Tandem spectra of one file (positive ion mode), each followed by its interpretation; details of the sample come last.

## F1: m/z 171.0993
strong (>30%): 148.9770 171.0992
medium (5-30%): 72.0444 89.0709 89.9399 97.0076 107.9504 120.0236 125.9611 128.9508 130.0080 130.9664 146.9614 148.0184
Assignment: Ion formula C7H16NaO3+; adduct and structure open. This ion alone may not settle the call. Retention 2.4 min.

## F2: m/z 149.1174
strong (>30%): 59.0494 [C3H7O+ loss of C4H10O2] 73.0648 [C4H9O+ loss of C3H8O2]
medium (5-30%): 57.0338 [C3H5O+ loss of C4H12O2] 75.0441 [C3H7O2+ loss of C4H10O] 84.0444 93.0701 97.0077 104.0528 121.0284 121.0649 122.0194 122.0602 131.0488 140.0300
Assignment: Tentative composition C7H17O3+. This spectrum alone may not be enough to confirm it. Confidence 0.84. Retention 2.4 min.

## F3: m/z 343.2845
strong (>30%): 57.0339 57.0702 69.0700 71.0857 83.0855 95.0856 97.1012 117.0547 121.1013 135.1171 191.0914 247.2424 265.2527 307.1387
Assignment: Low-mass fragments fit 135.1171 C10H15+, 121.1013 C9H13+, 117.0547 C5H9O3+, 97.1012 C7H13+, 95.0856 C7H11+, 83.0855 C6H11+, 71.0857 C5H11+, 69.0700 C5H9+, 57.0702 C4H9+, 57.0339 C3H5O+. Retention 2.4 min.

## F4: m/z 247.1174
strong (>30%): 57.0338 [C3H5O+] 75.0441 [C3H7O2+] 85.0284 [C4H5O2+] 113.0597 [C6H9O2+] 129.0547 [C6H9O3+] 130.0499 187.0966 [C9H15O4+ loss of C2H4O2]
medium (5-30%): 55.0182 [C3H3O+] 84.0444 91.0543 [C7H7+] 124.0870 131.0703 [C6H11O3+] 136.0758 224.9273
Assignment: Tentative composition C11H19O6+. This spectrum alone may not be enough to confirm it. Confidence 0.55. Retention 2.5 min.

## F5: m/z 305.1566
strong (>30%): 113.0597 [C6H9O2+] 305.1571 [C12H26NaO7+ (precursor)]
medium (5-30%): 164.9845 263.0215
weak (<5%): 91.0542 [C7H7+] 114.0632 146.9740 150.9689 158.9741 176.9843 188.9845 203.0002 206.9950 259.0755
Assignment: [M+Na]+ of C12H26O7; best candidate, uncertain: Hexaethylene glycol, OCCOCCOCCOCCOCCOCCO. This ion alone may not settle the call. Confidence 0.64. Retention 2.5 min.

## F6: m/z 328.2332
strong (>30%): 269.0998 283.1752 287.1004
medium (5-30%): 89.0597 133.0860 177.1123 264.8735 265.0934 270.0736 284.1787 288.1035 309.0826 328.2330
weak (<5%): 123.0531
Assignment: Tentative composition C14H34NO7+. This scan alone may not settle the call. Much of the strong signal is not assigned to this ion. Retention 2.5 min.

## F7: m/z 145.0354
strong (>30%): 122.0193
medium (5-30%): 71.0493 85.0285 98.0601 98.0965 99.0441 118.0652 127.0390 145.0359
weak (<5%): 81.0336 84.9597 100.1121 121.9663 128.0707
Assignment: Low-mass fragments fit 99.0441 C5H7O2+, 85.0285 C4H5O2+, 71.0493 C4H7O+. Retention 2.5 min.

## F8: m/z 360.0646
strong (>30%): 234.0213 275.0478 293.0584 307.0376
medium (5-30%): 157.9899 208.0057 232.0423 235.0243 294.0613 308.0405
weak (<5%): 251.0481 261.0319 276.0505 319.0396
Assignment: Probably not a sample metabolite as such: iron adduct ion, FeC15H18N3O4+. Confidence 0.63. Retention 2.5 min.

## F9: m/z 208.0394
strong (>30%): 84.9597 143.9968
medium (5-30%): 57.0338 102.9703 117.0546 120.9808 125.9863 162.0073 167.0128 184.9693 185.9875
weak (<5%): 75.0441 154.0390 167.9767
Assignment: Probably not a sample metabolite as such: calcium adduct ion, CaC7H10N3O2+. Confidence 0.66. Retention 2.5 min.

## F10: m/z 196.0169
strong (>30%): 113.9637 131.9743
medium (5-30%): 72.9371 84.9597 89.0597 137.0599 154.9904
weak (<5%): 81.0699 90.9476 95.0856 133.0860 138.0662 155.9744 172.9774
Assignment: Probably not a sample metabolite as such: iron adduct ion, FeC6H10N3O+. Confidence 0.73. Retention 2.5 min.

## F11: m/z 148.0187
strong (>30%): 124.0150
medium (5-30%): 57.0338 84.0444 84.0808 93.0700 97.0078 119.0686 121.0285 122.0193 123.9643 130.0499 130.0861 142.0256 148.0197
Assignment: Low-mass fragments fit 57.0338 C3H5O+. Retention 2.6 min.

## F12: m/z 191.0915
strong (>30%): 57.0338 [C3H5O+] 75.0441 [C3H7O2+]
medium (5-30%): 87.0441 [C4H7O2+] 131.0703 [C6H11O3+ loss of C2H4O2] 139.9822 149.0809 [C6H13O4+ loss of C2H2O] 167.9770 191.0914 [C8H15O5+ (precursor)]
weak (<5%): 58.0371 59.0494 [C3H7O+] 76.0474 101.0598 116.9662 149.0232
Assignment: Likely formula C8H14O5 ([M+H]+, ion C8H15O5+). Confidence 0.78. Retention 2.6 min.

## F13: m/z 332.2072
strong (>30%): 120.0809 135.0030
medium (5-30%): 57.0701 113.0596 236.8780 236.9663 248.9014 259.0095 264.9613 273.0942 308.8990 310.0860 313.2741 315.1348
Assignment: Tentative composition C16H30NO6+. This spectrum alone may not be enough to confirm it. Much of the strong signal is not assigned to this ion. Retention 2.6 min.

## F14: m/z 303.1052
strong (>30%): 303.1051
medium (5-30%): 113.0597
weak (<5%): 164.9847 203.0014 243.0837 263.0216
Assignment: Losses from the precursor: C2H4O2 to 243.0837. Low-mass fragments fit 113.0597 C6H9O2+. Ranked ion formulas (unconfirmed): C17H19O3S+ 0.21; C11H20NaO8+ 0.19. Retention 2.6 min.

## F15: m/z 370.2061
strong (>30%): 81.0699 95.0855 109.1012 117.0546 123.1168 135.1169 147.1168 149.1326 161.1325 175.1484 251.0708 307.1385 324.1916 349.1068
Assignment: Low-mass fragments fit 161.1325 C12H17+, 149.1326 C11H17+, 147.1168 C11H15+, 135.1169 C10H15+, 123.1168 C9H15+, 117.0546 C5H9O3+, 109.1012 C8H13+, 95.0855 C7H11+, 81.0699 C6H9+. Ranked ion formulas (unconfirmed): C15H32NO9+ 0.24. Retention 2.6 min.

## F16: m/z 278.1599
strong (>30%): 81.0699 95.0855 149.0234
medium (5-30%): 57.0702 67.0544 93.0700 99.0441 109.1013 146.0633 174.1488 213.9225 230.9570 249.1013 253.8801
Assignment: Low-mass fragments fit 174.1488 C9H20NO2+, 109.1013 C8H13+, 99.0441 C5H7O2+, 95.0855 C7H11+, 81.0699 C6H9+, 67.0544 C5H7+, 57.0702 C4H9+. Retention 2.6 min.

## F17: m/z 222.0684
strong (>30%): 177.0466 [C11H10Cl+ loss of CH3NO] 182.0519 205.0415 [C12H10ClO+ loss of NH3]
medium (5-30%): 131.0359 140.0413 142.0778 152.0412 161.0465 170.0726 176.9807 199.9967 204.0576 [C12H11ClN+ loss of H2O] 206.0449 222.0679 [C12H13ClNO+ (precursor)]
Assignment: Tentative composition C12H13ClNO+. This ion alone may not settle the call. Confidence 0.62. Retention 2.7 min.

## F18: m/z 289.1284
strong (>30%): 57.0338 [C3H5O+] 113.0597 [C6H9O2+] 171.0652 [C8H11O4+] 173.0809 [C8H13O4+]
medium (5-30%): 75.0441 [C3H7O2+] 85.0284 [C4H5O2+] 111.0441 [C6H7O2+] 114.0631 117.0546 [C5H9O3+] 174.0842 229.1071 [C11H17O5+ loss of C2H4O2] 289.1281 [C13H21O7+ (precursor)]
weak (<5%): 55.0546 85.0647 [C5H9O+]
Assignment: Tentative composition C13H21O7+. Confidence 0.69. Retention 2.7 min.

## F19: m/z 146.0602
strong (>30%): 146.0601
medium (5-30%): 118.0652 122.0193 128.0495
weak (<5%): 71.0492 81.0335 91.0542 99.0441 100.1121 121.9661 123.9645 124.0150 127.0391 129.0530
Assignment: Ion formula C9H8NO+; adduct and structure open. Retention 2.7 min.

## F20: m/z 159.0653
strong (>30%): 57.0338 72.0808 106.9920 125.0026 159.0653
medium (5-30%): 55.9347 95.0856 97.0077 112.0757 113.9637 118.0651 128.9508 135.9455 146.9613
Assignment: Likely formula C7H10O4 ([M+H]+, ion C7H11O4+). Much of the strong signal is not assigned to this ion. Retention 2.7 min.

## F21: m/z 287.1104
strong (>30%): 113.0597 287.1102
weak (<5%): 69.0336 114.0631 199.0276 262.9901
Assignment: Low-mass fragments fit 113.0597 C6H9O2+, 69.0336 C4H5O+. Ranked ion formulas (unconfirmed): C11H20NaO7+ 0.22; C17H19O2S+ 0.15. Retention 2.8 min.

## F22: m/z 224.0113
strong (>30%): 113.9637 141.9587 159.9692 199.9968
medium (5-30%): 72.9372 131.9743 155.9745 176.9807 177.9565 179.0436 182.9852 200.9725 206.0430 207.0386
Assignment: Likely inorganic or metal-containing ion. Confidence 0.80. Retention 2.8 min.

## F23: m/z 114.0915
strong (>30%): 114.0914 [C6H12NO+ (precursor)]
medium (5-30%): 68.0496 [C4H6N+ loss of C2H6O] 69.0336 [C4H5O+ loss of C2H7N] 69.0700 [C5H9+ loss of CH3NO] 72.9372 90.9477
weak (<5%): 70.0652 [C4H8N+ loss of C2H4O] 72.0808 [C4H10N+ loss of C2H2O] 79.0543 [C6H7+ loss of H2O + NH3] 86.0600 [C4H8NO+ loss of C2H4] 86.0713 87.0441 96.0808 [C6H10N+ loss of H2O] 97.0648 [C6H9O+ loss of NH3]
Assignment: [M+H]+ of C6H11NO; best candidate, uncertain: Caprolactam, OC1=NCCCCC1. Confidence 0.66. Retention 2.8 min.
Chance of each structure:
- 0.66 Caprolactam, OC1=NCCCCC1 as [M+H]+
- 0.04 Aminocaproic acid, NCCCCCC(=O)O as [M+H-H2O]+
- 0.30 other

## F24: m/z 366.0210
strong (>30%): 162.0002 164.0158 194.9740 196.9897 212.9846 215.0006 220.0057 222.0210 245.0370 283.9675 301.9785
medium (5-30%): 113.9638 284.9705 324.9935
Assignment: Probably not a sample metabolite as such: iron adduct ion, FeC13H16N3O4S+. Confidence 0.84. Retention 2.9 min.

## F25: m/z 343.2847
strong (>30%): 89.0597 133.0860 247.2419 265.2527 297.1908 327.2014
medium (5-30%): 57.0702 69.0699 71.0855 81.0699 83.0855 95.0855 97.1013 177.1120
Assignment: Ranked ion formulas (unconfirmed): C20H39O4+ 0.57. The first would be C20H38O4 as [M+H]+. If C20H39O4+: fragment formulas: 265.2527 C18H33O+, 247.2419 C18H31+, 97.1013 C7H13+, 95.0855 C7H11+, 83.0855 C6H11+, 81.0699 C6H9+, 71.0855 C5H11+, 69.0699 C5H9+, 57.0702 C4H9+. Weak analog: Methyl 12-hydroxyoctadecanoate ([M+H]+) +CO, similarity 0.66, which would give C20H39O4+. Retention 2.9 min.

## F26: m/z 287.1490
strong (>30%): 113.0598 [C6H9O2+]
medium (5-30%): 69.0336 [C4H5O+] 114.0631 287.1471 [C14H23O6+ (precursor)]
weak (<5%): 262.9901
Assignment: Tentatively C=C(C)C(=O)OCCOCCOCCOC(=O)C(=C)C or a related isomer (C14H22O6, [M+H]+). Confidence 0.52. Retention 2.9 min.
Chance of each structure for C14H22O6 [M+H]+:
- 0.40 C=C(C)C(=O)OCCOCCOCCOC(=O)C(=C)C
- 0.60 other

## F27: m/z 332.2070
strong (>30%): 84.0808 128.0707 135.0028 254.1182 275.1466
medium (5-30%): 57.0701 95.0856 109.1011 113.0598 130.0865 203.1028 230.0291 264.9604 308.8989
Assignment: Low-mass fragments fit 130.0865 C6H12NO2+, 128.0707 C6H10NO2+, 113.0598 C6H9O2+, 109.1011 C8H13+, 95.0856 C7H11+, 84.0808 C5H10N+, 57.0701 C4H9+. Retention 2.9 min.

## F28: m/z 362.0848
strong (>30%): 186.0527 [C9H9NNaO2+]
medium (5-30%): 187.0562 199.0216 [C6H8NaO6+] 362.0847 [C15H17NNaO8+ (precursor)]
weak (<5%): 184.0376 185.0401 204.0632 227.0786 232.9856 303.2300 320.8998 338.9113
Assignment: Likely formula C15H17NO8 ([M+Na]+, ion C15H17NNaO8+). Likely class: Organooxygen compounds. Confidence 0.76. Retention 3.0 min.
Chance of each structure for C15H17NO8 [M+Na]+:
- 0.07 6-Hydroxy-5-methoxyindole glucuronide, COc1cc2cc[nH]c2cc1OC1OC(C(=O)O)C(O)C(O)C1O
- 0.03 5-Hydroxy-6-methoxyindole glucuronide, COc1cc2[nH]ccc2cc1OC1OC(C(=O)O)C(O)C(O)C1O
- 0.90 other

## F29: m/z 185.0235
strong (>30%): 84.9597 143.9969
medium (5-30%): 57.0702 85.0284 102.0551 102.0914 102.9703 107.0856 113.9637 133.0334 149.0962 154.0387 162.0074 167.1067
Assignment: No confident match or formula. Retention 3.0 min.

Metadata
Organism or sample type: Baboon
Mass spectrometer: Q Exactive
Study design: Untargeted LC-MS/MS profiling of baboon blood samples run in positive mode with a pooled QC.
Preparation in this study: Polar C18 column, positive polarity, Q Exactive Plus, data-dependent MS2.
Method: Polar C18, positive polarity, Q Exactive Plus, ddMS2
Material: blood
Dataset: UTEP Baboon Blood Polar-C18 Positive-Polarity QExactivePlus ddMS2
